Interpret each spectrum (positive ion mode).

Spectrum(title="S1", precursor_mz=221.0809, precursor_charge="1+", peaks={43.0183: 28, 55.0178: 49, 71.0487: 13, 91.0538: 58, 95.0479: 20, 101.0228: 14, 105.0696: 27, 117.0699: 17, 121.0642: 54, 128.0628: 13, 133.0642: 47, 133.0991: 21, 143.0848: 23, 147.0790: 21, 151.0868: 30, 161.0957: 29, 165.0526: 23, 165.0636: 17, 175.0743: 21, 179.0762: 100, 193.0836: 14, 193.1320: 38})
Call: The ion is C12H13O4+. RT 16.7 min.
Peak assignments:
  43.0183: C2H3O+
  55.0178: C3H3O+
  71.0487: C4H7O+
  91.0538: C7H7+
  101.0228: C4H5O3+
  105.0696: C8H9+
  117.0699: C9H9+
  121.0642: C8H9O+
  133.0642: C9H9O+ (C3H4O3 lost)
  143.0848: C11H11+ (CH2O4 lost)
  175.0743: C11H11O2+ (CH2O2 lost)

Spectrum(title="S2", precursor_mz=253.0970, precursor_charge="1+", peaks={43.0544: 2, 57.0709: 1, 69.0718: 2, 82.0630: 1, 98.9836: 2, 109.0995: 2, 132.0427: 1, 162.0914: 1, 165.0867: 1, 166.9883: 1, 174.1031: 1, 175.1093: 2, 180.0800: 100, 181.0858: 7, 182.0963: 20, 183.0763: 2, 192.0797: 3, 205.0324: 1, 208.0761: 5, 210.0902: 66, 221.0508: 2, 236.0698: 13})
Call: [M+H]+ of C15H12N2O2; best candidate, uncertain: Oxcarbazepine, NC(=O)N1c2ccccc2CC(=O)c2ccccc21. Likely class: Benzazepines. RT 16.7 min.
Peak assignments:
  180.0800: C13H10N+ (C2H3NO2 lost)
  182.0963: C13H12N+ (C2HNO2 lost)
  208.0761: C14H10NO+ (CH3NO lost)
  210.0902: C14H12NO+ (HNCO lost)
  236.0698: C15H10NO2+ (NH3 lost)
Structure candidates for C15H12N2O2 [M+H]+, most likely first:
  Oxcarbazepine, NC(=O)N1c2ccccc2CC(=O)c2ccccc21: 60%
  Carbamazepine-10,11-epoxide, NC(=O)N1c2ccccc2C2OC2c2ccccc21: 19%
  other: 21%

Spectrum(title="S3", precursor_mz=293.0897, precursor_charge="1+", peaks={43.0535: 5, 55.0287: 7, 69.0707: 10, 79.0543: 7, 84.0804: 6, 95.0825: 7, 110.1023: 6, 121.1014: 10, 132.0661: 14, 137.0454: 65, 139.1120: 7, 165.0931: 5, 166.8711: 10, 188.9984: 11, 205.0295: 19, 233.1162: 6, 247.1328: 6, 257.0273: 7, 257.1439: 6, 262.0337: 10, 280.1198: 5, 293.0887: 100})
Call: By mass alone: 139.1120 C9H15O+, 137.0454 C5H5N4O+, 84.0804 C5H10N+, 79.0543 C6H7+, 55.0287 C2H3N2+, 43.0535 C3H7+. RT 16.7 min.

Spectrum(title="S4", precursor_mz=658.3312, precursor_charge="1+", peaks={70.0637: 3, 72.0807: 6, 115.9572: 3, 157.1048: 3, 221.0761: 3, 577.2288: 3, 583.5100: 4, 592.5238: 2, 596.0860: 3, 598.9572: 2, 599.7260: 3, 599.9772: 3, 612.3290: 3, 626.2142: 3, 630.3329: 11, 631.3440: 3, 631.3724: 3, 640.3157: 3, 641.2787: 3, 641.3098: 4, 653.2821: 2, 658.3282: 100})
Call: Precursor loses CO to 630.3329. By mass alone: 72.0807 C4H10N+. RT 16.8 min.

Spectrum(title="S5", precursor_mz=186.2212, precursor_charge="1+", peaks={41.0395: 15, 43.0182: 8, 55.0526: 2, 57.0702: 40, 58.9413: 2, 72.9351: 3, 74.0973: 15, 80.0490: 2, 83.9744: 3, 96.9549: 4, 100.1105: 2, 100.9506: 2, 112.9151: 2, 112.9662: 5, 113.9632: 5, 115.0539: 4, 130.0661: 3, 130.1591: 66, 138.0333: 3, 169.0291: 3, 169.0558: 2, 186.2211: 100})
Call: Best ion formula, uncertain: C12H28N+. This spectrum alone may not be enough to confirm it. RT 16.9 min.
Peak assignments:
  57.0702: C4H9+
  130.1591: C8H20N+ (C4H8 lost)
  186.2211: precursor

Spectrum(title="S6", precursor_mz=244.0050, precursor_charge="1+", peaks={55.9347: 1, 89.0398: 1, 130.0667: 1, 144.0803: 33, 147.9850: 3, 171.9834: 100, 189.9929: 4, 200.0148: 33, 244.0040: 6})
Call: Precursor loses CO2 to 200.0148. RT 17.1 min.

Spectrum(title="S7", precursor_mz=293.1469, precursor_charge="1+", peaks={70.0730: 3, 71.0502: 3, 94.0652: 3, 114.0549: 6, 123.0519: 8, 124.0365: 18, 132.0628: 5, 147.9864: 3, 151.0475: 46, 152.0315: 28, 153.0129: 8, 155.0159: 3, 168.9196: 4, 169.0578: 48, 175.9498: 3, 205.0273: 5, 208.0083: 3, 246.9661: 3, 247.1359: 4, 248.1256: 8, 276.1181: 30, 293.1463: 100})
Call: A weak lead: FA 8:1 amide of glutamine, C13H22N2O4, [M+Na]+. RT 17.2 min.
Peak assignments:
  94.0652: C6H8N+
  114.0549: C5H8NO2+
  123.0519: C4H8N2NaO+
  124.0365: C4H7NNaO2+
  151.0475: C5H8N2NaO2+
  152.0315: C5H7NNaO3+
  169.0578: C5H10N2NaO3+
  248.1256: C12H19NNaO3+ (CH3NO lost)
  293.1463: precursor

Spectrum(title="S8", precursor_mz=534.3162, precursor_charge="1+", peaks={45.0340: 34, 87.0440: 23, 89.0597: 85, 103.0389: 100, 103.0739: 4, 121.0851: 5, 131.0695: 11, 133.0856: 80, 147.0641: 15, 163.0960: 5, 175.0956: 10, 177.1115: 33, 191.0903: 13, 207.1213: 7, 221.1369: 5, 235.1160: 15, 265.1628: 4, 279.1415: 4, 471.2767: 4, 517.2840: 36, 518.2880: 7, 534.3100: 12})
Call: By mass alone: 133.0856 C6H13O3+, 121.0851 C5H13O3+, 103.0389 C4H7O3+, 89.0597 C4H9O2+, 87.0440 C4H7O2+, 45.0340 C2H5O+. Possible markers: 133.0856 (polyethylene glycol unit), 89.0597 (polyethylene glycol unit). RT 17.2 min.

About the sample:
Organism or sample type: Homo sapiens
MS platform: 6545 Q-TOF LC/MS
Title: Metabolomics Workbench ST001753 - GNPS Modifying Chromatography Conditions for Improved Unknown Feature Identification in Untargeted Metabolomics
